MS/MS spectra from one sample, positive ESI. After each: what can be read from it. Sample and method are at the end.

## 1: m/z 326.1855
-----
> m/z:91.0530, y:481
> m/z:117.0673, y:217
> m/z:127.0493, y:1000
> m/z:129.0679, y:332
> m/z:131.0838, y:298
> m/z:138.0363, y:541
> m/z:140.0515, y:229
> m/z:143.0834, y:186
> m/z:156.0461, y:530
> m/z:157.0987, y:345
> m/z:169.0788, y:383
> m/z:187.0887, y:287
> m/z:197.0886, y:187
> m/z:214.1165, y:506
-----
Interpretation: Fragments with one fitting formula: 127.0493 C5H7N2O2+. Retention time: 3.7 min.

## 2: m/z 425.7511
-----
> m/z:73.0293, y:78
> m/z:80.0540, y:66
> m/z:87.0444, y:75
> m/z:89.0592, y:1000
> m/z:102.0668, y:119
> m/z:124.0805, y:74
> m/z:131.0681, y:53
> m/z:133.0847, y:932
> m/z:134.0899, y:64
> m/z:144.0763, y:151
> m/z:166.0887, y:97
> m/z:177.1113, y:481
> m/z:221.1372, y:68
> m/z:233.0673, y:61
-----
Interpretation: Fragments with one fitting formula: 144.0763 C5H10N3O2+, 89.0592 C4H9O2+, 87.0444 C4H7O2+. Retention time: 3.8 min.

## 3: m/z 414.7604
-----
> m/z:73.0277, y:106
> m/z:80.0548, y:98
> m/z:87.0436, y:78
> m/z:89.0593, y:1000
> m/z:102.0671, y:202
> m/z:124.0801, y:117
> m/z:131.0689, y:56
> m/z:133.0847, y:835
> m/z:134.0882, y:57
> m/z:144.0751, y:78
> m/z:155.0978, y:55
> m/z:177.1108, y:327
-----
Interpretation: Fragments with one fitting formula: 89.0593 C4H9O2+, 87.0436 C4H7O2+, 73.0277 C3H5O2+. Retention time: 3.8 min.

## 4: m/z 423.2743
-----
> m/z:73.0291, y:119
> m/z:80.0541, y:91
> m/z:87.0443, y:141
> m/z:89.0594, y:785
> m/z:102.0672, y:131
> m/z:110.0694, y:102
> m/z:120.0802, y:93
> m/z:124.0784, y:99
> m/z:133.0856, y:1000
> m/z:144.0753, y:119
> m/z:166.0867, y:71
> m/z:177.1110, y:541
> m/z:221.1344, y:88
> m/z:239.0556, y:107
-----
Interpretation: Fragments with one fitting formula: 133.0856 C6H13O3+, 120.0802 C8H10N+, 89.0594 C4H9O2+, 87.0443 C4H7O2+. Retention time: 3.8 min.

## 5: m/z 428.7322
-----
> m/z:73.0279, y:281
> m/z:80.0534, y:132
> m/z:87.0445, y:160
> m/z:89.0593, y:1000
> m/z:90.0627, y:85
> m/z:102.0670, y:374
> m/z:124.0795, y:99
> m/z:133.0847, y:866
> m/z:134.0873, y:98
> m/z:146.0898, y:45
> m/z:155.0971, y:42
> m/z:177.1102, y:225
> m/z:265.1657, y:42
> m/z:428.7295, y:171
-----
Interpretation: Fragments with one fitting formula: 89.0593 C4H9O2+, 87.0445 C4H7O2+, 73.0279 C3H5O2+. Retention time: 3.8 min.

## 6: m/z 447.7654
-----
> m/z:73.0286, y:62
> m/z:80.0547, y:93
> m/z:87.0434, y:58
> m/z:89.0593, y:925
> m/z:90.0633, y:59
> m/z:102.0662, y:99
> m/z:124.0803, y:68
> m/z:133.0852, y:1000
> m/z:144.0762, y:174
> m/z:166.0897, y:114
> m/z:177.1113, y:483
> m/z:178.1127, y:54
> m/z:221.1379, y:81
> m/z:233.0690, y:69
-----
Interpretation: Fragments with one fitting formula: 144.0762 C5H10N3O2+, 89.0593 C4H9O2+, 87.0434 C4H7O2+, 73.0286 C3H5O2+. Retention time: 3.8 min.

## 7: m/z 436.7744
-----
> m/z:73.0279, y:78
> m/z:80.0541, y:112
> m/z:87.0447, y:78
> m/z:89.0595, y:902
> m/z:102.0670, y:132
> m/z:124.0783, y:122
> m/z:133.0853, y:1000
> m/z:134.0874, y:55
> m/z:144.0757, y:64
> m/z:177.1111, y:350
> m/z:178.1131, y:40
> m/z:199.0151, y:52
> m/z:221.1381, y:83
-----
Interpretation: Fragments with one fitting formula: 144.0757 C5H10N3O2+, 89.0595 C4H9O2+, 73.0279 C3H5O2+. Retention time: 3.8 min.

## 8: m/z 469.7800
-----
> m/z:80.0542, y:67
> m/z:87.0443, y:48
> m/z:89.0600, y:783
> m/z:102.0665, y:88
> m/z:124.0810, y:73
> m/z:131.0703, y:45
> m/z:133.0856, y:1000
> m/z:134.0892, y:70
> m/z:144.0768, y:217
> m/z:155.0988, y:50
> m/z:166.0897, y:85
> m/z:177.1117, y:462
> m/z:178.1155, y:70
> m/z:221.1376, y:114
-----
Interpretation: Fragments with one fitting formula: 133.0856 C6H13O3+, 89.0600 C4H9O2+. Retention time: 3.9 min.

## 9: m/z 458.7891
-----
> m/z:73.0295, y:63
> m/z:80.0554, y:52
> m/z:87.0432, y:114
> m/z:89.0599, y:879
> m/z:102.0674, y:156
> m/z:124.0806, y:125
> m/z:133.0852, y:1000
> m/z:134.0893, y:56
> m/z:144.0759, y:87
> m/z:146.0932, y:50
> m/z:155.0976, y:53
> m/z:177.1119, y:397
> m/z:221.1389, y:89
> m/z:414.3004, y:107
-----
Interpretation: Fragments with one fitting formula: 144.0759 C5H10N3O2+, 89.0599 C4H9O2+, 87.0432 C4H7O2+. Retention time: 3.9 min.

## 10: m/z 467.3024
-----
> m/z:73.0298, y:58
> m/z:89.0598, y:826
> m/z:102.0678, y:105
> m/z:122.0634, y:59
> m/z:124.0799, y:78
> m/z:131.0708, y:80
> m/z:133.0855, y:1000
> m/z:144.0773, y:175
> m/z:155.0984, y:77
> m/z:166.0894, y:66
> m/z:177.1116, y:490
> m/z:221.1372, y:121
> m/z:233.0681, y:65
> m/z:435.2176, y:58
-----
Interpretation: Fragments with one fitting formula: 133.0855 C6H13O3+, 89.0598 C4H9O2+. Retention time: 3.9 min.

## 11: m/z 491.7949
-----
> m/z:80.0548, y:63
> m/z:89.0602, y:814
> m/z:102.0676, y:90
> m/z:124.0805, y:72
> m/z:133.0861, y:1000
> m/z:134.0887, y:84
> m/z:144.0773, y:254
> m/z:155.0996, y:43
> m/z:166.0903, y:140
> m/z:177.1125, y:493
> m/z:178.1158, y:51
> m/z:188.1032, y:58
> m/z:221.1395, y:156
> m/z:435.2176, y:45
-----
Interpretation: Fragments with one fitting formula: 133.0861 C6H13O3+, 89.0602 C4H9O2+. Retention time: 3.9 min.

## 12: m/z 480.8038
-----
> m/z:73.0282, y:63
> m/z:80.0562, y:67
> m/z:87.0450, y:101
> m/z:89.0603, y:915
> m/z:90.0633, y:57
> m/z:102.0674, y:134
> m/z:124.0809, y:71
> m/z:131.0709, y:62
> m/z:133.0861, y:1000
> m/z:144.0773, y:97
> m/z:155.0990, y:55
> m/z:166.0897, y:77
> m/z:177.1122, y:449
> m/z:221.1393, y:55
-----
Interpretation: Fragments with one fitting formula: 133.0861 C6H13O3+, 89.0603 C4H9O2+, 73.0282 C3H5O2+. Retention time: 3.9 min.

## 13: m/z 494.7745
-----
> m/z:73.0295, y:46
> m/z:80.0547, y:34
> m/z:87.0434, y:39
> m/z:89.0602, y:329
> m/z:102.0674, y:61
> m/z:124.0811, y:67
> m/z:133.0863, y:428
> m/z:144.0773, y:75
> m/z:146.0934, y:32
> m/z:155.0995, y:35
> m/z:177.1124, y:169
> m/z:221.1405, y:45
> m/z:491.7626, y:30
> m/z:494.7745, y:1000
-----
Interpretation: Fragments with one fitting formula: 133.0863 C6H13O3+, 89.0602 C4H9O2+, 87.0434 C4H7O2+. Retention time: 3.9 min.

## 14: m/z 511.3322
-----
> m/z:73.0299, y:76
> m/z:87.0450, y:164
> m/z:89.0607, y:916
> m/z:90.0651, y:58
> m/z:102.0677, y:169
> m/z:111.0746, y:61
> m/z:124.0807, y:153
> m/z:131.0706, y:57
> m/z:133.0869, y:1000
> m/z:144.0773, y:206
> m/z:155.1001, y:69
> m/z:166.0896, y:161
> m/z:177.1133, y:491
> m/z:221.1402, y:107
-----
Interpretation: Tentative composition C34H43N2O2+. This ion alone may not settle the call. Retention time: 4.0 min.

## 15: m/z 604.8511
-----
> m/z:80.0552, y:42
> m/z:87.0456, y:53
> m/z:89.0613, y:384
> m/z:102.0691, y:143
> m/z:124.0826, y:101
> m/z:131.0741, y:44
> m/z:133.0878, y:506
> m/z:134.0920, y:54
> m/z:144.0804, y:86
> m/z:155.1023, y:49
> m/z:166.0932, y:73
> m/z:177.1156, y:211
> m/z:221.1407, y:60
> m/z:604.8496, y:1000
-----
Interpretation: Fragments with one fitting formula: 144.0804 C10H10N+. Retention time: 4.2 min.

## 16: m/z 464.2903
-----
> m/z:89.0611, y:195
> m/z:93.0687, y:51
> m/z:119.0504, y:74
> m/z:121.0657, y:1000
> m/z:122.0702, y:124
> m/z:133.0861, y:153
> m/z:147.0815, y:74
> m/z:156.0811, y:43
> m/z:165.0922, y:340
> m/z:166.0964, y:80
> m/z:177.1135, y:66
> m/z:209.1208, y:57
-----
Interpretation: Fragments with one fitting formula: 133.0861 C6H13O3+, 93.0687 C7H9+. Retention time: 4.4 min.

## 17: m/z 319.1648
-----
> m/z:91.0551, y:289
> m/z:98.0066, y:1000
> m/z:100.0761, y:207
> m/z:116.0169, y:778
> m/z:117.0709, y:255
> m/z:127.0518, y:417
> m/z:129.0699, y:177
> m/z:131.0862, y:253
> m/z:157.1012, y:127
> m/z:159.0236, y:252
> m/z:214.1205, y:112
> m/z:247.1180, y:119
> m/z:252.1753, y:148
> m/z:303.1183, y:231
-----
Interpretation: Fragments with one fitting formula: 157.1012 C12H13+, 129.0699 C10H9+, 100.0761 C5H10NO+. Retention time: 4.4 min.

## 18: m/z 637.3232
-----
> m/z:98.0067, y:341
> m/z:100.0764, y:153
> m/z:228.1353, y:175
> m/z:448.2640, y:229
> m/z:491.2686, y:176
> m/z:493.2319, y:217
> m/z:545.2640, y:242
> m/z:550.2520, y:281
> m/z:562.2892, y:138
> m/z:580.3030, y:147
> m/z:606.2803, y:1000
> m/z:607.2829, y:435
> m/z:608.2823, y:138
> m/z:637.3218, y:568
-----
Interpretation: Neutral losses: CH5N to 606.2803, C2H5NO2 to 562.2892. Retention time: 4.4 min.

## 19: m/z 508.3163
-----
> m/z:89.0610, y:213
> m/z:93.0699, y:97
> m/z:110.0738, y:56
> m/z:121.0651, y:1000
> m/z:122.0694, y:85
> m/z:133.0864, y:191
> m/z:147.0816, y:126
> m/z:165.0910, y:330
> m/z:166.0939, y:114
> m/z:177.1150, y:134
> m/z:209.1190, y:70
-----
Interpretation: Fragments with one fitting formula: 165.0910 C10H13O2+, 121.0651 C8H9O+, 93.0699 C7H9+. Retention time: 4.5 min.

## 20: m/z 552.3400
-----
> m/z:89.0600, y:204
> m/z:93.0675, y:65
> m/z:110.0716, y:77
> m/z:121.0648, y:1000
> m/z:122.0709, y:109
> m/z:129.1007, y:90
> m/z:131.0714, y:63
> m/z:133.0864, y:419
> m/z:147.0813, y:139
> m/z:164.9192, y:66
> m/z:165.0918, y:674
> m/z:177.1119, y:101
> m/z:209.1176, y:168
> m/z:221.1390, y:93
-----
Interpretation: [M+NH4]+ of C26H46O11; best candidate, uncertain: OCCOCCOCCOCCOCCOCCOCCOCCOCCOCCOc1ccccc1. This scan alone may not settle the call. Retention time: 4.5 min.
Candidates for C26H46O11 [M+NH4]+, with the chance of each: OCCOCCOCCOCCOCCOCCOCCOCCOCCOCCOc1ccccc1 (0.60) | something else (0.40)
Peaks: 209.1176: C12H17O3+ | 177.1119: C8H17O4+ | 133.0864: C6H13O3+ | 121.0648: C8H9O+ | 89.0600: C4H9O2+

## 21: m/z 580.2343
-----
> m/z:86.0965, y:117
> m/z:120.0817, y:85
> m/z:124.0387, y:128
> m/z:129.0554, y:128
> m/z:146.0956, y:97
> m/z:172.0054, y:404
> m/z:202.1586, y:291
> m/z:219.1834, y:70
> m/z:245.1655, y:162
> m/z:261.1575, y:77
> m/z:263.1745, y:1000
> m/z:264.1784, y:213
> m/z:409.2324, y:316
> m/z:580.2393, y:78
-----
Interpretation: Tentative composition C27H38N3O9S+. Retention time: 4.7 min.
Peaks: 409.2324: C21H33N2O6+ (loss of C6H5NO3S) | 263.1745: C15H23N2O2+ | 202.1586: C14H20N+ | 172.0054: C6H6NO3S+ | 146.0956: C10H12N+ | 124.0387: C6H6NO2+ | 86.0965: C5H12N+

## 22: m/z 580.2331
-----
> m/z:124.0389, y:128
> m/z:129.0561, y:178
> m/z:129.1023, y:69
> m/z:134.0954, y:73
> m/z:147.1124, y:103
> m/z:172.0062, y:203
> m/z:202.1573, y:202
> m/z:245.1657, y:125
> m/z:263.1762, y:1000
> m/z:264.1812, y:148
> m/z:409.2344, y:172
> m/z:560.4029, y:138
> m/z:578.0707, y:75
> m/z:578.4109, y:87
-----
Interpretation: Tentative composition C27H38N3O9S+. Retention time: 4.7 min.

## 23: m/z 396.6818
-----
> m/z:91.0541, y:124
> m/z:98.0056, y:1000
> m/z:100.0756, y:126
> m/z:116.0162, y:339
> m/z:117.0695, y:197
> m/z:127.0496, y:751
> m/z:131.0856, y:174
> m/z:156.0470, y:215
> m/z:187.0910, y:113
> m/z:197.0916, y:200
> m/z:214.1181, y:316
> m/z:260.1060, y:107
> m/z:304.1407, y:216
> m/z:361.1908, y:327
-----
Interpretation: Fragments with one fitting formula: 131.0856 C10H11+, 127.0496 C5H7N2O2+, 117.0695 C9H9+, 100.0756 C5H10NO+, 91.0541 C7H7+. Retention time: 4.7 min.

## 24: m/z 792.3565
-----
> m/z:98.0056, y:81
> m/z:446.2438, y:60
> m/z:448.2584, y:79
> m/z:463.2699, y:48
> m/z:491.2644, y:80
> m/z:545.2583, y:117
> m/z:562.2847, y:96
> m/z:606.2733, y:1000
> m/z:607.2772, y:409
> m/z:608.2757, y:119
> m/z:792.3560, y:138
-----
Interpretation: [M+H]+ of C40H53N7O6S2; best candidate, uncertain: CN(Cc1csc(C(C)(C)O)n1)C(=O)NC(CCN1CCOCC1)C(=O)NC(CCC(Cc1ccccc1)NC(=O)OCc1cncs1)Cc1ccccc1. Class: Carboxylic acids and derivatives. Retention time: 4.8 min.
Candidates for C40H53N7O6S2 [M+H]+, with the chance of each: CN(Cc1csc(C(C)(C)O)n1)C(=O)NC(CCN1CCOCC1)C(=O)NC(CCC(Cc1ccccc1)NC(=O)OCc1cncs1)Cc1ccccc1 (0.60) | CC(CO)c1nc(CN(C)C(=O)NC(CCN2CCOCC2)C(=O)NC(CCC(Cc2ccccc2)NC(=O)OCc2cncs2)Cc2ccccc2)cs1 (in silico) (0.04) | something else (0.36)
Peaks: 792.3560: C40H54N7O6S2+ (precursor) | 98.0056: C4H4NS+

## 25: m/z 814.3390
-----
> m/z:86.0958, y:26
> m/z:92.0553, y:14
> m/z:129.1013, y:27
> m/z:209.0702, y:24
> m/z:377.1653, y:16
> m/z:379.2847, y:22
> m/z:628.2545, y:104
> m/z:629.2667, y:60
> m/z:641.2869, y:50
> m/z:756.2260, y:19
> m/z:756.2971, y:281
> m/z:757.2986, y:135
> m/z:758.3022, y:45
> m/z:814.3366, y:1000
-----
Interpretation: Tentative composition C40H53N7NaO6S2+. Retention time: 4.8 min.
Peaks: 814.3366: C40H53N7NaO6S2+ (precursor) | 129.1013: C6H13N2O+ | 86.0958: C5H12N+

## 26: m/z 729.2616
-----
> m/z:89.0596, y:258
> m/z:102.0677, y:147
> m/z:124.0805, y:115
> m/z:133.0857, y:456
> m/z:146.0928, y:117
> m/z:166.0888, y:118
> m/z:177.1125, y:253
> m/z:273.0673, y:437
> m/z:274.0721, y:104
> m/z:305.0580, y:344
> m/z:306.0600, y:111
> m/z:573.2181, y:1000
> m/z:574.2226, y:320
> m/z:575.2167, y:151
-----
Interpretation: Fragments with one fitting formula: 133.0857 C6H13O3+, 89.0596 C4H9O2+. Retention time: 5.1 min.

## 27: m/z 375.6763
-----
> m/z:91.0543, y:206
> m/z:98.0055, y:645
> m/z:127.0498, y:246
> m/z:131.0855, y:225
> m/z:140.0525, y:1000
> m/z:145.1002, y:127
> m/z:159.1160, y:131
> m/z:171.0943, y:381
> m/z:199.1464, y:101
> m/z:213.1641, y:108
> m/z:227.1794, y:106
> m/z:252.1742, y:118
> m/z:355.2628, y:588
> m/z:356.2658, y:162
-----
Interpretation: Fragments with one fitting formula: 159.1160 C12H15+, 145.1002 C11H13+, 131.0855 C10H11+, 127.0498 C5H7N2O2+, 91.0543 C7H7+. Retention time: 5.2 min.

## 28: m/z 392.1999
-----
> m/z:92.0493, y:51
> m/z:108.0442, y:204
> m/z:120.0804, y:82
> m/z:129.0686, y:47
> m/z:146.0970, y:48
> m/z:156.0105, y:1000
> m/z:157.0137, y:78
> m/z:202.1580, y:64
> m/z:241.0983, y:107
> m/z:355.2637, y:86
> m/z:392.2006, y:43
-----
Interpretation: [M+H]+ of C20H29N3O3S; a weak lead is CC(C)CN(CC(O)C(N)Cc1ccccc1)S(=O)(=O)c1ccc(N)cc1 or something close to it. Class: Benzene and substituted derivatives. Retention time: 5.2 min.
Candidates for C20H29N3O3S [M+H]+, with the chance of each: CC(C)CN(CC(O)C(N)Cc1ccccc1)S(=O)(=O)c1ccc(N)cc1 (0.42) | something else (0.58)
Peaks: 392.2006: C20H30N3O3S+ (precursor) | 202.1580: C14H20N+ (loss of C6H10N2O3S) | 156.0105: C6H6NO2S+ | 129.0686: C10H9+ | 120.0804: C8H10N+ | 108.0442: C6H6NO+ | 92.0493: C6H6N+

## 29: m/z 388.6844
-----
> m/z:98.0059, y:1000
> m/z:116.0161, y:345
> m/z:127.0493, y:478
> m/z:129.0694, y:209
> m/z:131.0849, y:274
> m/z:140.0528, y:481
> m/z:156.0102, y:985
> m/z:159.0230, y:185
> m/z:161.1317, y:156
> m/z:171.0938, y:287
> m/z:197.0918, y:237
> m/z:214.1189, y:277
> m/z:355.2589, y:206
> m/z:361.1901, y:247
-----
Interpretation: Fragments with one fitting formula: 161.1317 C12H17+, 131.0849 C10H11+, 129.0694 C10H9+, 127.0493 C5H7N2O2+. Retention time: 5.2 min.

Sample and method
Organism or sample type: Homo sapiens
Acquired on: maXis
Preparation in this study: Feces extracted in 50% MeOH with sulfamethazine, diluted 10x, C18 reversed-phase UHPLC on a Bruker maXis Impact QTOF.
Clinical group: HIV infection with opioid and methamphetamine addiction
Extract: 50% methanol
Material: feces
Treatment: with buffer
Method: C18 RP-UHPLC, Bruker maXis Impact
Project: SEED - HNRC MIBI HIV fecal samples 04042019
